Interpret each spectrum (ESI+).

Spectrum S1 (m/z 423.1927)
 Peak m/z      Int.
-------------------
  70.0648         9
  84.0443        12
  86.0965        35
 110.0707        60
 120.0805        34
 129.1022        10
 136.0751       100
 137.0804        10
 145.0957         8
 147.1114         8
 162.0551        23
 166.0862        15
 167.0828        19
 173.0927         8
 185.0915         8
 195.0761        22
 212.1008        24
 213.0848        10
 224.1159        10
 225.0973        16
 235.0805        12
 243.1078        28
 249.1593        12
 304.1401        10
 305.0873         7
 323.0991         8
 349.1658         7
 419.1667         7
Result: Fragments with one fitting formula: 120.0805 C8H10N+, 86.0965 C5H12N+, 70.0648 C4H8N+. Formula candidates: C17H31N2O10+ (score 0.28, explains 100%); C21H31N2O5S+ (score 0.10, explains 100%); C24H27N2O5+ (score 0.08, explains 100%). RT = 2.5 min

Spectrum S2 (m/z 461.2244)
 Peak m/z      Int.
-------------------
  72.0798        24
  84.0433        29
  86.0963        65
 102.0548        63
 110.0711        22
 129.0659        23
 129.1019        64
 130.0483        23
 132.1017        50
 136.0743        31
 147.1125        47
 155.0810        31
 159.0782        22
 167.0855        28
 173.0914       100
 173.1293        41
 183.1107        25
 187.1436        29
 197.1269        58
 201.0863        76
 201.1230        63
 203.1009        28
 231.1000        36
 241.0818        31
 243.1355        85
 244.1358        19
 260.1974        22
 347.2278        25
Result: Likely formula C19H32N4O9 ([M+H]+, ion C19H33N4O9+). A better scan would help confirm this. RT = 2.5 min.
Peaks: 347.2278 = C15H31N4O5+; 243.1355 = C16H19O2+; 231.1000 = C14H15O3+; 203.1009 = C8H15N2O4+; 201.1230 = C9H17N2O3+; 201.0863 = C8H13N2O4+; 197.1269 = C10H17N2O2+; 187.1436 = C9H19N2O2+; 183.1107 = C9H15N2O2+; 173.1293 = C8H17N2O2+; 173.0914 = C7H13N2O3+; 167.0855 = C13H11+; 155.0810 = C7H11N2O2+; 147.1125 = C6H15N2O2+; 136.0743 = C8H10NO+; 132.1017 = C6H14NO2+; 130.0483 = C5H8NO3+; 129.1019 = C6H13N2O+; 129.0659 = C5H9N2O2+; 110.0711 = C5H8N3+; 102.0548 = C4H8NO2+; 86.0963 = C5H12N+; 84.0433 = C4H6NO+; 72.0798 = C4H10N+

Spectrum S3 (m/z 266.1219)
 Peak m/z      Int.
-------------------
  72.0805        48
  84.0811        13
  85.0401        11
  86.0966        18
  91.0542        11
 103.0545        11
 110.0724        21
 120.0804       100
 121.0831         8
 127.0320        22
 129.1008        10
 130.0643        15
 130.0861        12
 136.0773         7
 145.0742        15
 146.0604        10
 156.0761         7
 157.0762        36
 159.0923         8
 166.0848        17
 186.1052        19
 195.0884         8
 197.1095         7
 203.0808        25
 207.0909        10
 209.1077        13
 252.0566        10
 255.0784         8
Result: Fragments with one fitting formula: 86.0966 C5H12N+, 85.0401 C3H5N2O+, 84.0811 C5H10N+, 72.0805 C4H10N+. RT = 2.6 min

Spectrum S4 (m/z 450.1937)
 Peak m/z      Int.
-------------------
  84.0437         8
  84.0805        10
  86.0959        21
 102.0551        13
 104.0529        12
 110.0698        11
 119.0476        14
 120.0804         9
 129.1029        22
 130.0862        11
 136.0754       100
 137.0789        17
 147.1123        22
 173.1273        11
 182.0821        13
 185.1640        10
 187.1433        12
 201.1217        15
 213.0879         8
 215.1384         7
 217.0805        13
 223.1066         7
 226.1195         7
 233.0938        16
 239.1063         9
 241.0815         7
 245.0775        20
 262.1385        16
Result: Ion formula probably C23H32NO6S+. This ion alone may not settle the call. RT = 2.7 min.
Peaks: 245.0775 = C14H13O4+; 233.0938 = C17H13O+; 226.1195 = C15H16NO+; 213.0879 = C14H13O2+; 136.0754 = C8H10NO+; 130.0862 = C6H12NO2+; 120.0804 = C8H10N+; 119.0476 = C8H7O+; 104.0529 = C4H10NS+; 102.0551 = C4H8NO2+; 86.0959 = C5H12N+; 84.0805 = C5H10N+; 84.0437 = C4H6NO+

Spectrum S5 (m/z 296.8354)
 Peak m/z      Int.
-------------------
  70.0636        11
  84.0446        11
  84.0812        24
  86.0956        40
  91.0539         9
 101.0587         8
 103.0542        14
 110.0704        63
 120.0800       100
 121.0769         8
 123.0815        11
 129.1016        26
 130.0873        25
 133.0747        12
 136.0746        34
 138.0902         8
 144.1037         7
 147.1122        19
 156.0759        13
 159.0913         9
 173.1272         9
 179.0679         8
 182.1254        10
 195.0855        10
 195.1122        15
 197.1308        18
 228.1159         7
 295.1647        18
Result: Fragments with one fitting formula: 86.0956 C5H12N+, 84.0812 C5H10N+, 84.0446 C4H6NO+, 70.0636 C4H8N+. RT = 2.8 min

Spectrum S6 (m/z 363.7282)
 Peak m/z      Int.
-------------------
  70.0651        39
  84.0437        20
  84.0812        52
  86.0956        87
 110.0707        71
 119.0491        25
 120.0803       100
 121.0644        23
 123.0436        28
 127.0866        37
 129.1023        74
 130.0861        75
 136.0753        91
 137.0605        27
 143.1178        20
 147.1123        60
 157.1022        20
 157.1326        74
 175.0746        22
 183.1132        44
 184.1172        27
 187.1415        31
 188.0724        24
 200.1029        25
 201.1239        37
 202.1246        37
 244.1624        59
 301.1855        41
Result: Fragments with one fitting formula: 86.0956 C5H12N+, 84.0812 C5H10N+, 70.0651 C4H8N+. RT = 2.8 min

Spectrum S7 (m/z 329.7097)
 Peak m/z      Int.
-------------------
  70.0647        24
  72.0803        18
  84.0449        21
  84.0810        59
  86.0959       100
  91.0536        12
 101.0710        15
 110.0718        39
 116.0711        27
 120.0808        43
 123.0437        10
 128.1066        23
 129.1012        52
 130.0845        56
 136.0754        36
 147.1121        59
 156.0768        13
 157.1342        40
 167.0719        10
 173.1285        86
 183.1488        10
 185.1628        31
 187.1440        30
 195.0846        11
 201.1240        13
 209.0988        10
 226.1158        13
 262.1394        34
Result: Fragments with one fitting formula: 116.0711 C5H10NO2+, 101.0710 C4H9N2O+, 86.0959 C5H12N+, 84.0810 C5H10N+, 84.0449 C4H6NO+, 72.0803 C4H10N+, 70.0647 C4H8N+. RT = 2.8 min

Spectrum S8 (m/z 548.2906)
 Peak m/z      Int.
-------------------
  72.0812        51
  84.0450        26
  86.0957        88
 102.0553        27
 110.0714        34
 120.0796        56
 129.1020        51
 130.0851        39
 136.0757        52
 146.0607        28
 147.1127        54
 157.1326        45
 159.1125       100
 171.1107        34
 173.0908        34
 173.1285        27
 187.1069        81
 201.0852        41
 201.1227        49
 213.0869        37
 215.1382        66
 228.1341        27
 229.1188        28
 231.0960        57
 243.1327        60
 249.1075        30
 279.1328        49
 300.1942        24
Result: Fragments with one fitting formula: 102.0553 C4H8NO2+, 86.0957 C5H12N+, 84.0450 C4H6NO+, 72.0812 C4H10N+. RT = 2.9 min

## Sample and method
Sample origin: Mus musculus
Acquired on: maXis
Study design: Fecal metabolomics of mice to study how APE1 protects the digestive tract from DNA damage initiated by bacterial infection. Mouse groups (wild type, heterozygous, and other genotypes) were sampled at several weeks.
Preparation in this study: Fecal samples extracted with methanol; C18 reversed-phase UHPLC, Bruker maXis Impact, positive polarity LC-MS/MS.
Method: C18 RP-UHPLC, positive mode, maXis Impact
Material: feces
Extract: methanol
Project: SEED Mouse Fecal
Keywords: mouse, fecal, SEED
